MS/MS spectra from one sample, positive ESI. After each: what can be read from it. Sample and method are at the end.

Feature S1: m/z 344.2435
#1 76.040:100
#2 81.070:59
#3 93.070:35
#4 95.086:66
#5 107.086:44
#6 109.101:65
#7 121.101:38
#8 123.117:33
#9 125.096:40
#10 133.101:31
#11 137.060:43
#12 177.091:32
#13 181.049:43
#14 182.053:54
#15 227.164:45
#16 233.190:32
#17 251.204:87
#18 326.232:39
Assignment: Ion formula probably C18H34NO5+. Retention 190 s.
Candidates for C18H33NO5 [M+H]+, with the chance of each: O=C(O)CNC(=O)CCCCCCCCC(=O)CCCCCCO (in silico): 0.13; not listed: 0.87

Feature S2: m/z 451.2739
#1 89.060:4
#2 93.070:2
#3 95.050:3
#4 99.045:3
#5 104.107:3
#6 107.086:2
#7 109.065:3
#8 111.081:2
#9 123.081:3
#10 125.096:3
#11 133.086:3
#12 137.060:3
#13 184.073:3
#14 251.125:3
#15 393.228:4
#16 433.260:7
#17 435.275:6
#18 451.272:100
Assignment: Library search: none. No formula scored well. Low-mass fragments fit 133.086 C6H13O3+, 109.065 C7H9O+, 107.086 C8H11+, 104.107 C5H14NO+, 99.045 C5H7O2+, 95.050 C6H7O+, 93.070 C7H9+, 89.060 C4H9O2+. Often a marker: 133.086 (polyethylene glycol unit), 104.107 (choline), 89.060 (polyethylene glycol unit); isomers are possible. Retention 190 s.

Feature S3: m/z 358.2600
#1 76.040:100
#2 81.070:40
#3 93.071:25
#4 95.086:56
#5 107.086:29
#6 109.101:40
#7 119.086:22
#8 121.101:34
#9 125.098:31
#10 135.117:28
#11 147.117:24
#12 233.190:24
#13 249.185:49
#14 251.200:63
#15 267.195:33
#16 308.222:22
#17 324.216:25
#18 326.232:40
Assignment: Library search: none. Ranked ion formulas (unconfirmed): C19H36NO5+ 0.39. Low-mass fragments fit 147.117 C11H15+, 135.117 C10H15+, 119.086 C9H11+, 109.101 C8H13+, 107.086 C8H11+, 95.086 C7H11+, 81.070 C6H9+, 76.040 C2H6NO2+. Retention 191 s.

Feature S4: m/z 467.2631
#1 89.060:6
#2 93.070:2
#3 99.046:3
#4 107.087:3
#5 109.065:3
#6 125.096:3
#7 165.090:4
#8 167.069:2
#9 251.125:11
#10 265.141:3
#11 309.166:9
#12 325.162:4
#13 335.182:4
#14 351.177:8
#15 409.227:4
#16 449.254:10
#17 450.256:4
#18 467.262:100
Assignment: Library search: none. No formula scored well. Neutral losses: H2O to 449.254. Low-mass fragments fit 109.065 C7H9O+, 93.070 C7H9+, 89.060 C4H9O2+. Often a marker: 89.060 (polyethylene glycol unit); isomers are possible. Retention 191 s.

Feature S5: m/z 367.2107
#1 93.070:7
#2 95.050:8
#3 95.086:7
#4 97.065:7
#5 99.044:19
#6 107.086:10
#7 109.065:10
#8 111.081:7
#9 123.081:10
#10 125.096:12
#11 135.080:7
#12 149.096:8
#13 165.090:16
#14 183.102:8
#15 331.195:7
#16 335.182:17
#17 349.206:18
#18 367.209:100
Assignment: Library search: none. No formula scored well. Low-mass fragments fit 111.081 C7H11O+, 109.065 C7H9O+, 107.086 C8H11+, 99.044 C5H7O2+, 97.065 C6H9O+, 95.086 C7H11+, 95.050 C6H7O+, 93.070 C7H9+. Retention 191 s.

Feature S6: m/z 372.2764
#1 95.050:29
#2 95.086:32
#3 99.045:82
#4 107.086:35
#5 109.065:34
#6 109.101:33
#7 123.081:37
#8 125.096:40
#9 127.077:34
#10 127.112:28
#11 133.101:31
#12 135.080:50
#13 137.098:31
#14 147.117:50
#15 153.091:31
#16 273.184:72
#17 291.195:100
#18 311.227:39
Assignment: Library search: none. No formula scored well. Low-mass fragments fit 147.117 C11H15+, 133.101 C10H13+, 109.101 C8H13+, 109.065 C7H9O+, 107.086 C8H11+, 99.045 C5H7O2+, 95.086 C7H11+, 95.050 C6H7O+. Retention 194 s.

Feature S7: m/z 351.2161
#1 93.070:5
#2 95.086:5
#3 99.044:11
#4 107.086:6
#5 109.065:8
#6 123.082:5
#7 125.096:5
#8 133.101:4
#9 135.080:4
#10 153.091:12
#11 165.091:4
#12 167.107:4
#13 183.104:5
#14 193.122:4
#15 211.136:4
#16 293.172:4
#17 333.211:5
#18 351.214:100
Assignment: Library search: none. Ranked ion formulas (unconfirmed): C20H31O5+ 0.46. Low-mass fragments fit 133.101 C10H13+, 109.065 C7H9O+, 107.086 C8H11+, 99.044 C5H7O2+, 95.086 C7H11+, 93.070 C7H9+. Retention 195 s.

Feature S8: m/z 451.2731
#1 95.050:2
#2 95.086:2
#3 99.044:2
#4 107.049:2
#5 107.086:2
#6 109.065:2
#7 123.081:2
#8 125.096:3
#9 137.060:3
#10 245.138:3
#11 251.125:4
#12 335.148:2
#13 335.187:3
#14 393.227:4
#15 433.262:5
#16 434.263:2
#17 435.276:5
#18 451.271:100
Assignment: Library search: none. No formula scored well. Low-mass fragments fit 109.065 C7H9O+, 107.086 C8H11+, 107.049 C7H7O+, 99.044 C5H7O2+, 95.086 C7H11+, 95.050 C6H7O+. Retention 197 s.

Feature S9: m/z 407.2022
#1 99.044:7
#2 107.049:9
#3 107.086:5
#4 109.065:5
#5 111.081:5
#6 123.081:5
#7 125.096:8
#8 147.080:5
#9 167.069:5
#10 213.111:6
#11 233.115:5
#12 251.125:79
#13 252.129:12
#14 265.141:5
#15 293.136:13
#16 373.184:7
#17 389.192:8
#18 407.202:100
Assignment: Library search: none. No formula scored well. Neutral losses: H2O to 389.192. Low-mass fragments fit 111.081 C7H11O+, 109.065 C7H9O+, 107.086 C8H11+, 107.049 C7H7O+, 99.044 C5H7O2+. Retention 199 s.

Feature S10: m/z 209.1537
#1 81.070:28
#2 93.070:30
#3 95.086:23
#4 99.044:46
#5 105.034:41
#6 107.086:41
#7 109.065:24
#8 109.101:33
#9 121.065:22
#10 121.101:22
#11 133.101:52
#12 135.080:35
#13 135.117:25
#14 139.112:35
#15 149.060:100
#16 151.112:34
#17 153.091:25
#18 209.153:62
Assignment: Ion C13H21O2+, likely [M+H]+ of C13H20O2; structure open. Retention 199 s.
Candidates for C13H20O2 [M+H]+, with the chance of each: CC(=O)C=CC12OC1(C)CCCC2(C)C: 0.05; hydroxy-beta-ionone, CC(=O)C=CC1=C(C)CC(O)CC1(C)C: 0.05; not listed: 0.90

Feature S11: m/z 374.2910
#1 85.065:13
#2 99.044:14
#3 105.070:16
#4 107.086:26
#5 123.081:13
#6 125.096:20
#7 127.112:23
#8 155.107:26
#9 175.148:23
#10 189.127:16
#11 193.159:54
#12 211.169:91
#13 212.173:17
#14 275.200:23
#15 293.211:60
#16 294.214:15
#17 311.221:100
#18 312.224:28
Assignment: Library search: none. Ranked ion formulas (unconfirmed): C20H40NO5+ 0.42. Low-mass fragments fit 127.112 C8H15O+, 107.086 C8H11+, 105.070 C8H9+, 99.044 C5H7O2+, 85.065 C5H9O+. Retention 199 s.

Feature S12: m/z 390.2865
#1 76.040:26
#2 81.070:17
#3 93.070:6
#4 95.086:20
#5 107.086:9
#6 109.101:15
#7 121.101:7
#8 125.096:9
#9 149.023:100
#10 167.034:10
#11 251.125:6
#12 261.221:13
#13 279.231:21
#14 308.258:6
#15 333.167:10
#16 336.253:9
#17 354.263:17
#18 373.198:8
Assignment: Ion C20H40NO6+, likely [M+H]+ of C20H39NO6; structure open. A better scan would help confirm this. Retention 200 s.

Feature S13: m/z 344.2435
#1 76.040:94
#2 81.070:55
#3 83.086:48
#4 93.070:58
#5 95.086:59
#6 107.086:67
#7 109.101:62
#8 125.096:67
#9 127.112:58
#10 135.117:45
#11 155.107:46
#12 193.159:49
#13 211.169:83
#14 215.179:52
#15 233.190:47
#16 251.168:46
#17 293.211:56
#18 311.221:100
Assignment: Assigned ions: 211.169 C13H23O2+, 109.101 C8H13+, 107.086 C8H11+, 95.086 C7H11+, 93.070 C7H9+, 76.040 C2H6NO2+. Ion C18H34NO5+, likely [M+H]+ of C18H33NO5; structure open. Retention 202 s.

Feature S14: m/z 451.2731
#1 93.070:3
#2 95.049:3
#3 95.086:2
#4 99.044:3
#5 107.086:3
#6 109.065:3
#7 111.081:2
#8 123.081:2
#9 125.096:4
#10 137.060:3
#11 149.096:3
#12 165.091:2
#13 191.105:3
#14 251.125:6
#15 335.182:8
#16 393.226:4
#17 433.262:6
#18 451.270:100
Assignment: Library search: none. No formula scored well. Low-mass fragments fit 111.081 C7H11O+, 109.065 C7H9O+, 107.086 C8H11+, 99.044 C5H7O2+, 95.086 C7H11+, 95.049 C6H7O+, 93.070 C7H9+. Retention 202 s.

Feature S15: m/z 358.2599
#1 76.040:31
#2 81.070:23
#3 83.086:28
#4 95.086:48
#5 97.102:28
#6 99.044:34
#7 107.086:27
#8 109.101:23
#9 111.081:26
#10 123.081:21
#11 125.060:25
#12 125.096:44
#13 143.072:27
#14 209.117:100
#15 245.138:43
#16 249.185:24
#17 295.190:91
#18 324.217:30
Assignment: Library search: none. Ranked ion formulas (unconfirmed): C19H36NO5+ 0.33. Low-mass fragments fit 125.060 C7H9O2+, 111.081 C7H11O+, 107.086 C8H11+, 99.044 C5H7O2+, 97.102 C7H13+, 95.086 C7H11+, 83.086 C6H11+, 76.040 C2H6NO2+. Retention 203 s.

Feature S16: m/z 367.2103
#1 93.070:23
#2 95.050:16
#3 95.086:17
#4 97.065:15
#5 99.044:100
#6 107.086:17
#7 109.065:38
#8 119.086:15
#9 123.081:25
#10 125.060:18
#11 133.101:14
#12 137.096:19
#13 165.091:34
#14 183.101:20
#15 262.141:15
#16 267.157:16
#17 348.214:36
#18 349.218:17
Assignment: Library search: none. No formula scored well. Low-mass fragments fit 125.060 C7H9O2+, 119.086 C9H11+, 109.065 C7H9O+, 107.086 C8H11+, 99.044 C5H7O2+, 95.086 C7H11+, 95.050 C6H7O+, 93.070 C7H9+. Retention 203 s.

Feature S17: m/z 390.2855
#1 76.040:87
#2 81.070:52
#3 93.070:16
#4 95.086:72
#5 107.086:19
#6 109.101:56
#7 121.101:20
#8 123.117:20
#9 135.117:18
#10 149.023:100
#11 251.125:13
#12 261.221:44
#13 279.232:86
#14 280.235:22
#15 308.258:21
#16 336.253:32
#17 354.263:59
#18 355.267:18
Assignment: Ion C20H40NO6+, likely [M+H]+ of C20H39NO6; structure open. A better scan would help confirm this. Retention 205 s.
Candidates for C20H39NO6 [M+H]+, with the chance of each: O=C(O)CNC(=O)CCCCCCCC(O)C(O)CCCCCCCCO (in silico): 0.10; not listed: 0.90

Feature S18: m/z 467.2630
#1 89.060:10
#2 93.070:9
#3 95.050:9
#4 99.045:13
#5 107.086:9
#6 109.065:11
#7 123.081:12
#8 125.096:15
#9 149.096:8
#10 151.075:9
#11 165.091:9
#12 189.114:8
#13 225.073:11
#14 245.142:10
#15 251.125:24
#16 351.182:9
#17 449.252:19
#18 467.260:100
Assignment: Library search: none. Ranked ion formulas (unconfirmed): C24H36N4NaO4+ 0.10. Neutral losses: H2O to 449.252. Low-mass fragments fit 109.065 C7H9O+, 107.086 C8H11+, 99.045 C5H7O2+, 95.050 C6H7O+, 93.070 C7H9+, 89.060 C4H9O2+. Often a marker: 89.060 (polyethylene glycol unit); isomers are possible. Retention 206 s.

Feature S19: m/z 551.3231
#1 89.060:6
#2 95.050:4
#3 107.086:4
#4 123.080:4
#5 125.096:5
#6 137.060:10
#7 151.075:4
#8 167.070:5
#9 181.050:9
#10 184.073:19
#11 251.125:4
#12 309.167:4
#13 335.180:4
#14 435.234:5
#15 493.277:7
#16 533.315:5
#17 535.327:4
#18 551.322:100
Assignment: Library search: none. No formula scored well. Neutral losses: H2O to 533.315. Low-mass fragments fit 107.086 C8H11+, 95.050 C6H7O+, 89.060 C4H9O2+. Often a marker: 89.060 (polyethylene glycol unit); isomers are possible. Retention 208 s.

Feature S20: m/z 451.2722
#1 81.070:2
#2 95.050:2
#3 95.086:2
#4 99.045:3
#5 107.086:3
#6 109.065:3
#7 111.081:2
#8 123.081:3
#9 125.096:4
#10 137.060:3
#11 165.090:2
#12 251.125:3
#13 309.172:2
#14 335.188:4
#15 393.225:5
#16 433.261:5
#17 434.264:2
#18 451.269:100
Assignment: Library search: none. No formula scored well. Neutral losses: H2O to 433.261. Low-mass fragments fit 111.081 C7H11O+, 109.065 C7H9O+, 107.086 C8H11+, 99.045 C5H7O2+, 95.086 C7H11+, 95.050 C6H7O+, 81.070 C6H9+. Retention 208 s.

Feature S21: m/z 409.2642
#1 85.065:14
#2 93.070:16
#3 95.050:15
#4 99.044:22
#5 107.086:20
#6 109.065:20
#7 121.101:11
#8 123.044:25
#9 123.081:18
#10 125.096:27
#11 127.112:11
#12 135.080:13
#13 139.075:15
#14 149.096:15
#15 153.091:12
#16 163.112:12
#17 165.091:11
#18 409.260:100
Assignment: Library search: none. No formula scored well. Low-mass fragments fit 149.096 C10H13O+, 123.044 C7H7O2+, 109.065 C7H9O+, 107.086 C8H11+, 99.044 C5H7O2+, 95.050 C6H7O+, 93.070 C7H9+, 85.065 C5H9O+. Retention 209 s.

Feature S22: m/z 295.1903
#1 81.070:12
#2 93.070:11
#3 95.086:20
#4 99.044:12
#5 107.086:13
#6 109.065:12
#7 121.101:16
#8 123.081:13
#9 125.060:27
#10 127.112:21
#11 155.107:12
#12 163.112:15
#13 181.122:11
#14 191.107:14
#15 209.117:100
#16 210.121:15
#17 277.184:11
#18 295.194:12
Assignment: Ion C17H27O4+, likely [M+H]+ of C17H26O4; structure open. Retention 210 s.

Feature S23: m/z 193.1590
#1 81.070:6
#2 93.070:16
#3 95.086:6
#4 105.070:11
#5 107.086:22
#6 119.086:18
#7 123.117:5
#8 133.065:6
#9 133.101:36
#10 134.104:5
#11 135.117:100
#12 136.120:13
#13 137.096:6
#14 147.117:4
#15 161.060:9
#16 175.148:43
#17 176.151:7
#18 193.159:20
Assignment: Fragments: 175.148 C13H19+, 135.117 C10H15+, 133.101 C10H13+, 119.086 C9H11+, 107.086 C8H11+, 93.070 C7H9+. Ion C13H21O+, likely [M+H]+ of C13H20O; structure open. Retention 211 s.
Candidates for C13H20O [M+H]+, with the chance of each: Ionone, CC(=O)C=CC1C(C)=CCCC1(C)C: 0.10; 1-(3-methyl-6-prop-1-en-2-ylcyclohex-2-en-1-yl)propan-2-one, C=C(C)C1CCC(C)=CC1CC(C)=O: 0.05; pseudoionone, CC(=O)C=CC=C(C)CCC=C(C)C: 0.04; not listed: 0.81

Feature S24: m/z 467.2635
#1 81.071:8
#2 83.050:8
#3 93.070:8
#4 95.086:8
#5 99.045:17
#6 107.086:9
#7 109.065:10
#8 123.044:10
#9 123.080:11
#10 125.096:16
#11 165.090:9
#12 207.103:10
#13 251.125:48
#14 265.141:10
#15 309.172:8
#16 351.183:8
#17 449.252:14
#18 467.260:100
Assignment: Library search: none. No formula scored well. Low-mass fragments fit 109.065 C7H9O+, 107.086 C8H11+, 99.045 C5H7O2+, 95.086 C7H11+, 93.070 C7H9+, 83.050 C5H7O+, 81.071 C6H9+. Retention 212 s.

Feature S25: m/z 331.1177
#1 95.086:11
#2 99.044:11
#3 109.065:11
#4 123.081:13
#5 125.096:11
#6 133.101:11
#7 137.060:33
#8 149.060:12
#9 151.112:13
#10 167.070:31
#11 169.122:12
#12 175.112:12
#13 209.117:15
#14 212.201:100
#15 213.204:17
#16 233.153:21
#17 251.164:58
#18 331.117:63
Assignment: Composition C18H19O6+; not identified further. A better scan would help confirm this. Retention 213 s.

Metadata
Sample origin: Homo sapiens
Instrument: Q Exactive
Preparation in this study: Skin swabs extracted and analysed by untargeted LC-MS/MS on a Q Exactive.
Material: skin swab
Title: MS Person Group 2
Keywords: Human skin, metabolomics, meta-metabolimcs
